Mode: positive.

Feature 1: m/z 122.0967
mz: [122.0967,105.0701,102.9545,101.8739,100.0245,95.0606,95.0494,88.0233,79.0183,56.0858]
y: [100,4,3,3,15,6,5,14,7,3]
Composition C8H12N+; not identified further. RT = 702 s

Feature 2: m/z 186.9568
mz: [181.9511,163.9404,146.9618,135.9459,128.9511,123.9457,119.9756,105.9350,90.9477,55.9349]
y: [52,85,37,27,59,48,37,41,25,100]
Reads as inorganic or metal-containing ion. Estimated probability 0.80. RT = 703 s

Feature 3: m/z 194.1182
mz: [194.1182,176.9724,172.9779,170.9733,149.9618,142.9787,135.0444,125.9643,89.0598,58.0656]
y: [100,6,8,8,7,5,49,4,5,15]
Ion formula probably C11H16NO2+. Estimated probability 0.66. RT = 702 s.
Chance of each structure for C11H16NO2 [M]+: (3-carboxyphenyl)methyl-trimethylazanium, C[N+](C)(C)Cc1cccc(C(=O)O)c1 (0.28) | (4-carboxyphenyl)methyl-trimethylazanium, C[N+](C)(C)Cc1ccc(C(=O)O)cc1 (0.05) | none of these (0.67)
Peak assignments: m/z 58.0656 C3H8N+ | m/z 135.0444 C8H7O2+ loss of C3H9N | m/z 194.1182 precursor

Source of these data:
Organism or sample type: Rattus norvegicus
Acquired on: Q Exactive
Run details: time: baseline; sex: female
Dataset: Nicotine Feeding Response Metabolomics
